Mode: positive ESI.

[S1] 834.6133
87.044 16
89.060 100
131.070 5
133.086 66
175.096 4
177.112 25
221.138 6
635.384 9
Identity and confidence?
[M+NH4]+ of C41H84O15; a weak lead is CCCCCCCCCCCCCOCCOCCOCCOCCOCCOCCOCCOCCOCCOCCOCCOCCOCCOCCO or something close to it. Estimated probability 0.67. Retention 3.0 min.
Chance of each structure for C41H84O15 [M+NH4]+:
  CCCCCCCCCCCCCOCCOCCOCCOCCOCCOCCOCCOCCOCCOCCOCCOCCOCCOCCO: 67%
  something else: 33%
Peak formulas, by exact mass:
  m/z 87.044 C4H7O2+
  m/z 89.060 C4H9O2+
  m/z 131.070 C6H11O3+
  m/z 133.086 C6H13O3+
  m/z 175.096 C8H15O4+
  m/z 177.112 C8H17O4+
  m/z 221.138 C10H21O5+
  m/z 635.384 C28H59O15+ (loss of C13H29N)

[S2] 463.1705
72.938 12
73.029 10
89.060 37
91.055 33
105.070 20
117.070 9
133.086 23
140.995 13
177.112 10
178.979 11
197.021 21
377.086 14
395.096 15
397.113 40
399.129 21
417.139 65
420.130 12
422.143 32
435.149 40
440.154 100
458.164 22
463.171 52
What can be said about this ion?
Low-mass fragments fit 117.070 C9H9+, 105.070 C8H9+, 91.055 C7H7+, 89.060 C4H9O2+, 73.029 C3H5O2+. Possible markers: 91.055 (benzyl or tropylium), 89.060 (polyethylene glycol unit). No confident formula. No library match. Retention 3.2 min.

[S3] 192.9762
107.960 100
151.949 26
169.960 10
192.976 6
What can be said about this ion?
Likely calcium adduct ion: CaC3H4N3O3Na+. Estimated probability 0.76. Retention 2.7 min.

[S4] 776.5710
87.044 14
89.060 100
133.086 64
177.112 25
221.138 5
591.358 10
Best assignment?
Best ion formula, uncertain: C38H82NO14+. Likely class: Organooxygen compounds. Estimated probability 0.50. Retention 3.4 min.
Chance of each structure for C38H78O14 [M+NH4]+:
  CCCCCCCCCCCCOCCOCCOCCOCCOCCOCCOCCOCCOCCOCCOCCOCCOCCO: 42%
  something else: 58%
Peak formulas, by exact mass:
  m/z 87.044 C4H7O2+
  m/z 89.060 C4H9O2+
  m/z 133.086 C6H13O3+
  m/z 177.112 C8H17O4+
  m/z 221.138 C10H21O5+
  m/z 591.358 C26H55O14+ (loss of C12H27N)

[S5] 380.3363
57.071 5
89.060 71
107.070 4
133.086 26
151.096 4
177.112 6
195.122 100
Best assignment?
[M+NH4]+ of C20H42O5; a weak lead is 3,6,9,12-Tetraoxatetracosan-1-ol, CCCCCCCCCCCCOCCOCCOCCOCCO or something close to it. Likely class: Organooxygen compounds. Estimated probability 0.69. Retention 3.0 min.
Chance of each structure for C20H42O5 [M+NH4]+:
  3,6,9,12-Tetraoxatetracosan-1-ol, CCCCCCCCCCCCOCCOCCOCCOCCO: 69%
  2-[2-[2-(2-dodecan-2-yloxyethoxy)ethoxy]ethoxy]ethanol, CCCCCCCCCCC(C)OCCOCCOCCOCCO: 9%
  2-[2-[2-(2-dodecan-3-yloxyethoxy)ethoxy]ethoxy]ethanol, CCCCCCCCCC(CC)OCCOCCOCCOCCO: 6%
  something else: 16%
Peak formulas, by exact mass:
  m/z 57.071 C4H9+
  m/z 107.070 C4H11O3+
  m/z 151.096 C6H15O4+
  m/z 195.122 C8H19O5+ (loss of C12H27N)

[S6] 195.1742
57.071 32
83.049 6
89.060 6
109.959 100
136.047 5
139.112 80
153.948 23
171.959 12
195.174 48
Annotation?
Best ion formula, uncertain: C13H23O+. Retention 2.9 min.

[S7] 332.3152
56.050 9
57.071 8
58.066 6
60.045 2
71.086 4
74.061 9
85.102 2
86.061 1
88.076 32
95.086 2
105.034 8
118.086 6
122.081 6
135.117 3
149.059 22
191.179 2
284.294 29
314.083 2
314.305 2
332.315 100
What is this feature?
Best ion formula, uncertain: C19H42NO3+. Estimated probability 0.82. Retention 2.8 min.
Chance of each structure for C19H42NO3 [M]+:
  CCCCCCCCCCCCCCC[N+](O)(CCO)CCO (in silico): 14%
  something else: 86%
Peak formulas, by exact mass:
  m/z 56.050 C3H6N+
  m/z 57.071 C4H9+
  m/z 58.066 C3H8N+
  m/z 60.045 C2H6NO+
  m/z 71.086 C5H11+
  m/z 74.061 C3H8NO+
  m/z 85.102 C6H13+
  m/z 86.061 C4H8NO+
  m/z 88.076 C4H10NO+
  m/z 95.086 C7H11+
  m/z 118.086 C5H12NO2+
  m/z 122.081 C4H12NO3+
  m/z 135.117 C10H15+ (loss of C9H27NO3)
  m/z 284.294 C18H38NO+ (loss of CH4O2)
  m/z 314.305 C19H40NO2+ (loss of H2O)
  m/z 332.315 C19H42NO3+ (precursor)

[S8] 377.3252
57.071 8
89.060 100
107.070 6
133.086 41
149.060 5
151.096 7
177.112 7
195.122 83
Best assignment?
[M+H]+ of C21H44O5; a weak lead is 2-[2-[2-(2-tridecoxyethoxy)ethoxy]ethoxy]ethanol, CCCCCCCCCCCCCOCCOCCOCCOCCO or something close to it. Likely class: Organooxygen compounds. Estimated probability 0.52. Retention 3.3 min.
Chance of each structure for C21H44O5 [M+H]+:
  2-[2-[2-(2-tridecoxyethoxy)ethoxy]ethoxy]ethanol, CCCCCCCCCCCCCOCCOCCOCCOCCO: 35%
  something else: 65%
Peak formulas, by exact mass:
  m/z 57.071 C4H9+
  m/z 107.070 C4H11O3+
  m/z 151.096 C6H15O4+
  m/z 195.122 C8H19O5+ (loss of C13H26)

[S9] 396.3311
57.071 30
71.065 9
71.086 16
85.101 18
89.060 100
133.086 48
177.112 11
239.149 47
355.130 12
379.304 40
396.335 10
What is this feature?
[M+NH4]+ of C20H42O6; a weak lead is 2-[2-[2-[2-(2-decoxyethoxy)ethoxy]ethoxy]ethoxy]ethanol, CCCCCCCCCCOCCOCCOCCOCCOCCO or something close to it. Likely class: Organooxygen compounds. Estimated probability 0.51. Retention 2.9 min.
Chance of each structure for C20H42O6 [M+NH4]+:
  2-[2-[2-[2-(2-decoxyethoxy)ethoxy]ethoxy]ethoxy]ethanol, CCCCCCCCCCOCCOCCOCCOCCOCCO: 51%
  CCCCC(C)CCCCOCCOCCOCCOCCOCCO: 6%
  CCCCCCC(C)CCOCCOCCOCCOCCOCCO: 5%
  CC(C)CCCCCCCOCCOCCOCCOCCOCCO: 4%
  CCCCCC(C)CCCOCCOCCOCCOCCOCCO: 4%
  something else: 30%
Peak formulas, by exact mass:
  m/z 57.071 C4H9+
  m/z 71.086 C5H11+
  m/z 85.101 C6H13+
  m/z 89.060 C4H9O2+
  m/z 133.086 C6H13O3+
  m/z 177.112 C8H17O4+
  m/z 239.149 C10H23O6+ (loss of C10H23N)
  m/z 379.304 C20H43O6+ (loss of NH3)
  m/z 396.335 C20H46NO6+ (precursor)

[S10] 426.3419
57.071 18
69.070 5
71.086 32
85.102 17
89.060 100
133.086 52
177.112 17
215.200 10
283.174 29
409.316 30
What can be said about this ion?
Tentatively CCCCCCCCCOCCOCCOCCOCCOCCOCCO (C21H44O7, [M+NH4]+). Likely class: Organooxygen compounds. Estimated probability 0.63. Retention 2.8 min.
Chance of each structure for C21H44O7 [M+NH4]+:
  CCCCCCCCCOCCOCCOCCOCCOCCOCCO: 63%
  something else: 37%
Peak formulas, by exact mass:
  m/z 57.071 C4H9+
  m/z 69.070 C5H9+
  m/z 71.086 C5H11+
  m/z 85.102 C6H13+
  m/z 89.060 C4H9O2+
  m/z 133.086 C6H13O3+
  m/z 177.112 C8H17O4+
  m/z 215.200 C13H27O2+
  m/z 409.316 C21H45O7+ (loss of NH3)

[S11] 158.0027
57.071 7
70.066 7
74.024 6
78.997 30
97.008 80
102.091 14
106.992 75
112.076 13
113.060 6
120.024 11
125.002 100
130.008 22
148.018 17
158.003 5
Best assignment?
Neutral losses: CO to 130.008. No confident formula. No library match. Retention 2.9 min.

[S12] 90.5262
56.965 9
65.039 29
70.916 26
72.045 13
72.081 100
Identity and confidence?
No confident formula. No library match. Retention 2.7 min.

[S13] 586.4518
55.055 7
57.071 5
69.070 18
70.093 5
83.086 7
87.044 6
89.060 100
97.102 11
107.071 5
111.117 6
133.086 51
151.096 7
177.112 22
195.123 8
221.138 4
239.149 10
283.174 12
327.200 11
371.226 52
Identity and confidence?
Ion C29H64NO10+, likely [M+NH4]+ of C29H60O10; structure open. Estimated probability 0.82. Retention 2.7 min.
Peak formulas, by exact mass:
  m/z 55.055 C4H7+
  m/z 57.071 C4H9+
  m/z 69.070 C5H9+
  m/z 83.086 C6H11+
  m/z 87.044 C4H7O2+
  m/z 89.060 C4H9O2+
  m/z 97.102 C7H13+
  m/z 107.071 C4H11O3+
  m/z 111.117 C8H15+
  m/z 133.086 C6H13O3+
  m/z 151.096 C6H15O4+
  m/z 177.112 C8H17O4+
  m/z 195.123 C8H19O5+
  m/z 221.138 C10H21O5+
  m/z 239.149 C10H23O6+
  m/z 283.174 C12H27O7+
  m/z 327.200 C14H31O8+
  m/z 371.226 C16H35O9+

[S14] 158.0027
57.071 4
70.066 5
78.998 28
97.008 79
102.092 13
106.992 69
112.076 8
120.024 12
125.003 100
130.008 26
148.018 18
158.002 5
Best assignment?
Neutral losses: CO to 130.008. No confident formula. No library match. Retention 3.2 min.

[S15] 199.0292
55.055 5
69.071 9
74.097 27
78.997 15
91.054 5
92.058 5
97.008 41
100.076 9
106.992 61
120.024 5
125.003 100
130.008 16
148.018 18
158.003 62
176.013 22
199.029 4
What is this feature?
Low-mass fragments fit 55.055 C4H7+. No confident formula. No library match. Retention 3.2 min.

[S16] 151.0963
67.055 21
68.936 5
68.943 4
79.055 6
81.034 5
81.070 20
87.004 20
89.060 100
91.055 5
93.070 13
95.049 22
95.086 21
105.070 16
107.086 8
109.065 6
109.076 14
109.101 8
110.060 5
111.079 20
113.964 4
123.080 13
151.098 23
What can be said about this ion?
The ion is C6H15O4+. May be an in-source fragment. Retention 3.3 min.

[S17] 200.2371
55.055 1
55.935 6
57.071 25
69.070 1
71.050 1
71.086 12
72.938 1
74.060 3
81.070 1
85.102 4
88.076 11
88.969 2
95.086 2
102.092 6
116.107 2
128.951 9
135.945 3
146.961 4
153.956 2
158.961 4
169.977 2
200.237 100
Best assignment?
The ion is C13H30N+. Retention 2.8 min.

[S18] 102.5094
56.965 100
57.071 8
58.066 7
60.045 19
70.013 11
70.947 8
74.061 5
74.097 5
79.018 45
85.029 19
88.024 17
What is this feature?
No confident formula. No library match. Retention 2.7 min.

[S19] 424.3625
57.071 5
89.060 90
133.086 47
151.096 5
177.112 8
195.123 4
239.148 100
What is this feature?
[M+NH4]+ of C22H46O6; probably Laureth-5, CCCCCCCCCCCCOCCOCCOCCOCCOCCO or a near isomer. Likely class: Organooxygen compounds. Estimated probability 0.78. Retention 3.2 min.
Chance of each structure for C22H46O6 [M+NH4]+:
  Laureth-5, CCCCCCCCCCCCOCCOCCOCCOCCOCCO: 24%
  CCCCCCCCCCC(C)OCCOCCOCCOCCOCCO: 17%
  CCCCCCCCCC(CC)OCCOCCOCCOCCOCCO: 9%
  CCCCCCCC(CCCC)OCCOCCOCCOCCOCCO: 4%
  something else: 46%
Peak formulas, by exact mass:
  m/z 57.071 C4H9+
  m/z 151.096 C6H15O4+
  m/z 195.123 C8H19O5+
  m/z 239.148 C10H23O6+ (loss of C12H27N)

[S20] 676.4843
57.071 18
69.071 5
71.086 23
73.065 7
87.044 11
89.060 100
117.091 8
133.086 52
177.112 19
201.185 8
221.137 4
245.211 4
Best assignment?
Tentatively CCCCCCCCOCCOCCOCCOCCOCCOCCOCCOCCOCCOCCOCCOCCO (C32H66O13, [M+NH4]+). Likely class: Organooxygen compounds. Estimated probability 0.64. Retention 2.7 min.
Chance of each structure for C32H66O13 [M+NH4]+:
  CCCCCCCCOCCOCCOCCOCCOCCOCCOCCOCCOCCOCCOCCOCCO: 64%
  something else: 36%
Peak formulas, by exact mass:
  m/z 57.071 C4H9+
  m/z 69.071 C5H9+
  m/z 71.086 C5H11+
  m/z 73.065 C4H9O+
  m/z 87.044 C4H7O2+
  m/z 89.060 C4H9O2+
  m/z 117.091 C6H13O2+
  m/z 133.086 C6H13O3+
  m/z 177.112 C8H17O4+
  m/z 201.185 C12H25O2+
  m/z 245.211 C14H29O3+

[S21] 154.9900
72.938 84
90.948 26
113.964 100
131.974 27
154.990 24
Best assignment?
Likely inorganic or metal-containing ion. Estimated probability 0.80. Retention 3.4 min.

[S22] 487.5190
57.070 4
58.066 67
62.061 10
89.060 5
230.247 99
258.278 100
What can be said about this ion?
Best ion formula, uncertain: C30H67N2O2+. This ion alone may not settle the call. Estimated probability 0.60. Retention 2.8 min.
Peak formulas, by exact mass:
  m/z 57.070 C4H9+
  m/z 58.066 C3H8N+
  m/z 62.061 C2H8NO+
  m/z 230.247 C14H32NO+
  m/z 258.278 C16H36NO+

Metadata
Mass spectrometer: q-exactive plus
Study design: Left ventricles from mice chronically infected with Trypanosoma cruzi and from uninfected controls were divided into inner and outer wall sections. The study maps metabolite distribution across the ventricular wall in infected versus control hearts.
Run type: blank
Dataset: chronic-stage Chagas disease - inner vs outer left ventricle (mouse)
